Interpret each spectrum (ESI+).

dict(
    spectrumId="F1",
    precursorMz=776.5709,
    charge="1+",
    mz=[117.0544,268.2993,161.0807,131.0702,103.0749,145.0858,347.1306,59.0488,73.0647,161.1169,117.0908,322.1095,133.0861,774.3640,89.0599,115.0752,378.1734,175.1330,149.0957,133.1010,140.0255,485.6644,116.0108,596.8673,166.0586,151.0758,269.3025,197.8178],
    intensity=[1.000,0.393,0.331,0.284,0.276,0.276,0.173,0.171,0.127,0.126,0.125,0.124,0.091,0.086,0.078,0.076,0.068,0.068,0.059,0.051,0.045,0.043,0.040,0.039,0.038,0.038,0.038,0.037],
    assignment=["C5H9O3+","C18H38N+","C7H13O4+","C6H11O3+","C5H11O2+","C7H13O3+","","C3H7O+","C4H9O+","C8H17O3+","C6H13O2+","","","","C4H9O2+","C6H11O2+","C16H28NO9+","C9H19O3+","C10H13O+","","","","","","","","",""]
)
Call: Tentative composition C38H82NO14+. This scan alone may not settle the call. It comes off at 8.7 min.

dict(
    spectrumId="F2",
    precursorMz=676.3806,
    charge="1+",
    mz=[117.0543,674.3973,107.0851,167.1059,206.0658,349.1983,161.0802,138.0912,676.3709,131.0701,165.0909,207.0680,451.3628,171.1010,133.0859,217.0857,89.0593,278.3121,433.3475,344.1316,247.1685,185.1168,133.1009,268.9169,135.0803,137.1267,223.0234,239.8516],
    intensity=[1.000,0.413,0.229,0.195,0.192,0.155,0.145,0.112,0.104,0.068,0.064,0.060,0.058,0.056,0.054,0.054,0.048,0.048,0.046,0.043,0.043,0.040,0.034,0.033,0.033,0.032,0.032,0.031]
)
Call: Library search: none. No formula scored well. By mass alone: 138.0912 C8H12NO+, 131.0701 C6H11O3+, 117.0543 C5H9O3+, 107.0851 C8H11+. It comes off at 8.7 min.

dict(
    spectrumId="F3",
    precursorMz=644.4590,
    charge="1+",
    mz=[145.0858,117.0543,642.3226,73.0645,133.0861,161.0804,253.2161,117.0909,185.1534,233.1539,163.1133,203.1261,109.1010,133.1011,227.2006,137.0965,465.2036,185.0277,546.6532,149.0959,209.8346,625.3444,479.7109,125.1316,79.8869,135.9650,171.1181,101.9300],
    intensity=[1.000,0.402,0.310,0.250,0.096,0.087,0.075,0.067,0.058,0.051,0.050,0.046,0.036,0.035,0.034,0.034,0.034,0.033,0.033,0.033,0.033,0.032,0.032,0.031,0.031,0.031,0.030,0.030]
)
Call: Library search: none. No formula scored well. By mass alone: 145.0858 C7H13O3+, 117.0909 C6H13O2+, 117.0543 C5H9O3+. It comes off at 8.7 min.

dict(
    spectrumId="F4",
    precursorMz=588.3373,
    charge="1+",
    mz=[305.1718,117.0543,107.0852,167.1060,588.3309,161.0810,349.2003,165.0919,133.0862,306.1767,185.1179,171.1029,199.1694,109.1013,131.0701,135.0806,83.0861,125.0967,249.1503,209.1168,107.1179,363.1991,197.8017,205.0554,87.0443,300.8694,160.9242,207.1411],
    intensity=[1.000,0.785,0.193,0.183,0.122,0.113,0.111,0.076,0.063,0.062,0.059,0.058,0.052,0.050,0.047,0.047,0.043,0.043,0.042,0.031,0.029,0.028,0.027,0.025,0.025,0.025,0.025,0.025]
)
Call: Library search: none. No formula scored well. By mass alone: 117.0543 C5H9O3+, 107.0852 C8H11+. It comes off at 8.7 min.

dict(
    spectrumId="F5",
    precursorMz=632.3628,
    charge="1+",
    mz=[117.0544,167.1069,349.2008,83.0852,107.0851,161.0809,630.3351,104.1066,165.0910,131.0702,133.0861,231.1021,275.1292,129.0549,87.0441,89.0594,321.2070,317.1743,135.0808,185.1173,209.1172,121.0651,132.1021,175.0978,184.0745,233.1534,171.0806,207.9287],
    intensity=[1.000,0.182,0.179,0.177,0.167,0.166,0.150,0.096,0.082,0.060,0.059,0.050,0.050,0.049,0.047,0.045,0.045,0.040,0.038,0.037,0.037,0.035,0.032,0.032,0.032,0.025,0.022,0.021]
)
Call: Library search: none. Formula candidates: C31H54NO12+ 0.39. By mass alone: 167.1069 C10H15O2+, 131.0702 C6H11O3+, 117.0544 C5H9O3+, 107.0851 C8H11+, 104.1066 C5H14NO+, 83.0852 C6H11+. It comes off at 8.8 min.

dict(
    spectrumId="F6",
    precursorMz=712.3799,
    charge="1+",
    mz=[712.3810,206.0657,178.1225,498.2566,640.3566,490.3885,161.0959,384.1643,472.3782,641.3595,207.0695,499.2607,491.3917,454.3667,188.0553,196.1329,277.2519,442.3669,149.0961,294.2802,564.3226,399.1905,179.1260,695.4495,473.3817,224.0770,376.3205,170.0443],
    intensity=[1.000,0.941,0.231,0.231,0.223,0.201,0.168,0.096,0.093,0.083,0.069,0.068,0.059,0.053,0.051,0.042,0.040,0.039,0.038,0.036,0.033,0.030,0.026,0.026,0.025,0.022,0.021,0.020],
    assignment=["C36H55N3NaO10+ (precursor)","C7H12NO6+","C11H16NO+","","","C30H52NO4+","C11H13O+","C18H26NO8+","C30H50NO3+","","","","","","C7H10NO5+","C11H18NO2+","C19H33O+","","C10H13O+","","","","","","","","",""]
)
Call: Likely formula C36H55N3O10 ([M+Na]+, ion C36H55N3NaO10+). This scan alone may not settle the call. It comes off at 8.9 min.

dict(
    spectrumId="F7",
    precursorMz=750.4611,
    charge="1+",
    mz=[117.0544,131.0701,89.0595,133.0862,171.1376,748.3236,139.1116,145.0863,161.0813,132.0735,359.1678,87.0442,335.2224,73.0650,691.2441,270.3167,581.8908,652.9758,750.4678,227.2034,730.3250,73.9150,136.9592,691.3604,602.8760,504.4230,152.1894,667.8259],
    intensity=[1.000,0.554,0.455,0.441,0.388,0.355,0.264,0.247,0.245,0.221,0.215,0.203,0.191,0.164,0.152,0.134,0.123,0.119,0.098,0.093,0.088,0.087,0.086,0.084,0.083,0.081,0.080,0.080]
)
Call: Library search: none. Formula candidates: C37H68NO14+ 0.15. By mass alone: 145.0863 C7H13O3+, 139.1116 C9H15O+, 131.0701 C6H11O3+, 117.0544 C5H9O3+, 89.0595 C4H9O2+, 87.0442 C4H7O2+, 73.0650 C4H9O+. Possible markers: 89.0595 (polyethylene glycol unit). It comes off at 8.9 min.

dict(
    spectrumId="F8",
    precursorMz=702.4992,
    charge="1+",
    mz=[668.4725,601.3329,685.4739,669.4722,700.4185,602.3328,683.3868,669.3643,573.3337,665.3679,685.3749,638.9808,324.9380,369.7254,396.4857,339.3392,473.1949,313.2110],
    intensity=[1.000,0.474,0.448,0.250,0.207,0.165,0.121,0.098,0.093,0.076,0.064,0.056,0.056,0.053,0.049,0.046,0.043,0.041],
    assignment=["","","C34H69O13+","","","","","","","","","","","","","","",""]
)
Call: [M+NH4]+ of C34H68O13; a weak lead is CCCCCCCCCCCC(=O)OCCOCCOCCOCCOCCOCCOCCOCCOCCOCCOCCO or something close to it. This scan alone may not settle the call. It comes off at 9.0 min.
Chance of each structure for C34H68O13 [M+NH4]+: CCCCCCCCCCCC(=O)OCCOCCOCCOCCOCCOCCOCCOCCOCCOCCOCCO, p=62%; not listed, p=38%

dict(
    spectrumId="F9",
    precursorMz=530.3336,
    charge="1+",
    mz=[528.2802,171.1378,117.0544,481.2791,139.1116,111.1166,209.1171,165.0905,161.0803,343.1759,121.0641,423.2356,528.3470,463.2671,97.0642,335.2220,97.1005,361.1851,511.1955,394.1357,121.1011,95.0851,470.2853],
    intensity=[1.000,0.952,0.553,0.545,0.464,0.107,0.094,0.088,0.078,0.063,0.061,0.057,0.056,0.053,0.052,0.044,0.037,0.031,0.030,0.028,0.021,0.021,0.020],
    assignment=["","C10H19O2+","C5H9O3+","C26H41O8+","C9H15O+","C8H15+","C12H17O3+","C10H13O2+","C7H13O4+","C17H27O7+","C8H9O+","","","C26H39O7+","C6H9O+","C20H31O4+","","","","","","",""]
)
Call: Likely formula C27H44O9 ([M+NH4]+, ion C27H48NO9+). It comes off at 9.0 min.

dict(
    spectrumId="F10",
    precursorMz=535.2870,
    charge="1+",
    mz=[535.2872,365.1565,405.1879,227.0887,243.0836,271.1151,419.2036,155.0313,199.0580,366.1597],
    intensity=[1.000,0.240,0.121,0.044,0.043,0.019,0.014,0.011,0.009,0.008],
    assignment=["C27H44NaO9+ (precursor)","C17H26NaO7+","C20H30NaO7+","C9H16NaO5+","C9H16NaO6+","C11H20NaO6+","C21H32NaO7+","C5H8NaO4+","",""]
)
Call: Tentative composition C27H44NaO9+. It comes off at 9.0 min.
Chance of each structure for C27H44O9 [M+Na]+: COC(=O)CCCCCCCCOC(=O)C=C(C)CC1OCC(CC2OC2C(C)C(C)=O)C(O)C1O (in silico), p=11%; not listed, p=89%

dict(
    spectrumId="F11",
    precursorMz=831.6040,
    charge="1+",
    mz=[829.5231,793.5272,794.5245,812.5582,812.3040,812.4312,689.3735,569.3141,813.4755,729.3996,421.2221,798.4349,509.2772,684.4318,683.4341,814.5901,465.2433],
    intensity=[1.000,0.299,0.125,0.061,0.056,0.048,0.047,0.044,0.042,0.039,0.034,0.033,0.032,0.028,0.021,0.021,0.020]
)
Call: Tentative composition C42H87O15+. Another ion of the same compound would help confirm this. Some main peaks are unassigned, so the spectrum may be mixed. It comes off at 9.1 min.

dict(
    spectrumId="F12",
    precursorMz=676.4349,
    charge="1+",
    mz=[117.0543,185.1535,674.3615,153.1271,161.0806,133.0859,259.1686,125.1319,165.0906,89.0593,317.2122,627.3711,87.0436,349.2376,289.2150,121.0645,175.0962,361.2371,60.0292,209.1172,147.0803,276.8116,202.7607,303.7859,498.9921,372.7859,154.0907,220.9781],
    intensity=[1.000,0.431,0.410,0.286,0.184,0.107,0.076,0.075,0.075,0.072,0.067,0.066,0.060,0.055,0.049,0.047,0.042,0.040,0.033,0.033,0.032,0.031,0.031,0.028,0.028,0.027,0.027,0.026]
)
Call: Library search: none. No formula scored well. By mass alone: 153.1271 C10H17O+, 125.1319 C9H17+, 117.0543 C5H9O3+, 89.0593 C4H9O2+, 87.0436 C4H7O2+. It comes off at 9.1 min.

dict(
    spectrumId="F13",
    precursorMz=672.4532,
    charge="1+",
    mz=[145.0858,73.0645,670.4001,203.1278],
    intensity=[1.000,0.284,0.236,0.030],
    assignment=["C7H13O3+","C4H9O+","",""]
)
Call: Likely formula C32H62O13 ([M+NH4]+, ion C32H66NO13+). It comes off at 9.1 min.

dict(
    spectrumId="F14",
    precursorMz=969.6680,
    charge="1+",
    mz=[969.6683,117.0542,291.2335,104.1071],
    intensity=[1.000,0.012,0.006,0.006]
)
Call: The ion is C48H98NaO17+. Another ion of the same compound would help confirm this. It comes off at 9.3 min.

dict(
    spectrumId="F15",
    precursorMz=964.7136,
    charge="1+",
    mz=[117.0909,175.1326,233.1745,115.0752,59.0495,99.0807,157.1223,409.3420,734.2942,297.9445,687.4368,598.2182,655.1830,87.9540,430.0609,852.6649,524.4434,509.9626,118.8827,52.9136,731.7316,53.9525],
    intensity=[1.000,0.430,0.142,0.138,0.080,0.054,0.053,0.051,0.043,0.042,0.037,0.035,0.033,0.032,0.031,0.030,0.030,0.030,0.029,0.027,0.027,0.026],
    assignment=["C6H13O2+","C9H19O3+","C12H25O4+","C6H11O2+","C3H7O+","C6H11O+","C9H17O2+","","","","","","","","","","","","","","",""]
)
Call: Likely CC(O)COC(C)COC(C)COC(C)COC(C)COC(C)COC(C)COC(C)COC(C)COC(C)COC(C)COC(C)COC(C)COC(C)COC(C)COC(C)CO (C48H98O17, [M+NH4]+). Likely class: Organooxygen compounds. It comes off at 9.3 min.
Chance of each structure for C48H98O17 [M+NH4]+: CC(O)COC(C)COC(C)COC(C)COC(C)COC(C)COC(C)COC(C)COC(C)COC(C)COC(C)COC(C)COC(C)COC(C)COC(C)COC(C)CO, p=73%; not listed, p=27%

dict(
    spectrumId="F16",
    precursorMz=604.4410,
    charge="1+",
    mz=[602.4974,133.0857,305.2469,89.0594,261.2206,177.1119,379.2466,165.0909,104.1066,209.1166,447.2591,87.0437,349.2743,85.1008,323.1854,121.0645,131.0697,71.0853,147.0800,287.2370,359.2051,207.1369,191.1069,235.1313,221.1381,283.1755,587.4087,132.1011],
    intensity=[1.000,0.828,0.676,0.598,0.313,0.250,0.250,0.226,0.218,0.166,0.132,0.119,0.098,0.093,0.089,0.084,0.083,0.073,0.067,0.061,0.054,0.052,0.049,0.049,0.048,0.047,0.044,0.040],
    assignment=["","","C20H33O2+","","C18H29O+","","","C10H13O2+","C5H14NO+","C12H17O3+","C22H39O9+","C4H7O2+","","C6H13+","C18H27O5+","C8H9O+","C6H11O3+","C5H11+","C10H11O+","C20H31O+","C18H31O7+","C13H19O2+","C12H15O2+","C14H19O3+","","C12H27O7+","","C6H14NO2+"]
)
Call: Tentative composition C32H62NO9+. It comes off at 9.4 min.
Chance of each structure for C32H58O9 [M+NH4]+: CCCCCCCCCCOCCOCCOCCOCCOCCOCCOCCOCCOc1ccccc1, p=15%; not listed, p=85%

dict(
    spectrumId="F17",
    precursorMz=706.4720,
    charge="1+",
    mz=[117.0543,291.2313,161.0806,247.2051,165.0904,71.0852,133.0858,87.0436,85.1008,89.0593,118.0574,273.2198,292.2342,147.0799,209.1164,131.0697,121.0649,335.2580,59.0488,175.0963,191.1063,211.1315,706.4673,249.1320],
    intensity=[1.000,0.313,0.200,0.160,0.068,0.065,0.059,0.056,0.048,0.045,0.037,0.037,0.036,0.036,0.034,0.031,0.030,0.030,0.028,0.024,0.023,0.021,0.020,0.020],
    assignment=["C5H9O3+","C19H31O2+","C7H13O4+","C17H27O+","C10H13O2+","C5H11+","","C4H7O2+","C6H13+","C4H9O2+","","","","","","","","","","","","","C36H68NO12+ (precursor)",""]
)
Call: Tentatively CCCCCCCCCc1ccc(OCCOCCOCCOCCOCCOCCOCCOCCOCCOCC(=O)OC)cc1 (C36H64O12, [M+NH4]+). Likely class: Phenol ethers. It comes off at 9.4 min.
Chance of each structure for C36H64O12 [M+NH4]+: CCCCCCCCCc1ccc(OCCOCCOCCOCCOCCOCCOCCOCCOCCOCC(=O)OC)cc1, p=61%; CCCCCCCCCc1ccc(OCCOCCOCCOCCOCCOCCOCCOCCOCCOCCC(=O)O)cc1, p=6%; not listed, p=33%

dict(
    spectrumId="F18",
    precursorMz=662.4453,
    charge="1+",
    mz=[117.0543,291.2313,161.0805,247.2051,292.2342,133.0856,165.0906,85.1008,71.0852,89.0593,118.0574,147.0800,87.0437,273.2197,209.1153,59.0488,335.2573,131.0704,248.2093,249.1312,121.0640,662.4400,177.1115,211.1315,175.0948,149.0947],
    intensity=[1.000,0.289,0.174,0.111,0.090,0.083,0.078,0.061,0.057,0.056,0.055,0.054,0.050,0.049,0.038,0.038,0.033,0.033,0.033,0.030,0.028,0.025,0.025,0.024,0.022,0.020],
    assignment=["C5H9O3+","C19H31O2+","C7H13O4+","C17H27O+","","","C10H13O2+","C6H13+","C5H11+","C4H9O2+","","C10H11O+","C4H7O2+","C19H29O+","","","","","","","","C34H64NO11+ (precursor)","","","",""]
)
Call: [M+NH4]+ of C34H60O11; a weak lead is CCCCCCCCCc1ccc(OCCOCCOCCOCCOCCOCCOCCOCCOCC(=O)OC)cc1 or something close to it. It comes off at 9.4 min.
Chance of each structure for C34H60O11 [M+NH4]+: CCCCCCCCCc1ccc(OCCOCCOCCOCCOCCOCCOCCOCCOCC(=O)OC)cc1, p=40%; CCCCCCCCCc1ccc(OCCOCCOCCOCCOCCOCCOCCOCCOCCC(=O)O)cc1, p=5%; CCC(C)(C)CC(C)(C)c1ccc(OCCOCCOCCOCCOCCOCCOCCOCCOCC(=O)OC)cc1 (in silico), p=3%; not listed, p=52%

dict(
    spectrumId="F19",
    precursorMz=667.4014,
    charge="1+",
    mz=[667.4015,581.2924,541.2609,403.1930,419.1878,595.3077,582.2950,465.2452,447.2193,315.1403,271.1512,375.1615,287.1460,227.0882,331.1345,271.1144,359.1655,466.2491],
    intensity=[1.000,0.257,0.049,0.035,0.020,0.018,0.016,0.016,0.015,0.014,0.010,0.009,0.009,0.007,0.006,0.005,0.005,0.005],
    assignment=["C34H60NaO11+ (precursor)","C28H46NaO11+","C25H42NaO11+","C17H32NaO9+","C17H32NaO10+","C29H48NaO11+","","C23H38NaO8+","C19H36NaO10+","C13H24NaO7+","C12H24NaO5+","","","","","","",""]
)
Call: [M+Na]+ of C34H60O11; a weak lead is CCCCCCCCCc1ccc(OCCOCCOCCOCCOCCOCCOCCOCCOCC(=O)OC)cc1 or something close to it. Another ion of the same compound would help confirm this. It comes off at 9.4 min.

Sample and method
Sample origin: Ostreopsis
MS platform: LTQ Orbitrap Elite
Method: HCD 25 fragmentation
Material: culture supernatant
Extract: PPL solid phase extraction at pH 2
Project: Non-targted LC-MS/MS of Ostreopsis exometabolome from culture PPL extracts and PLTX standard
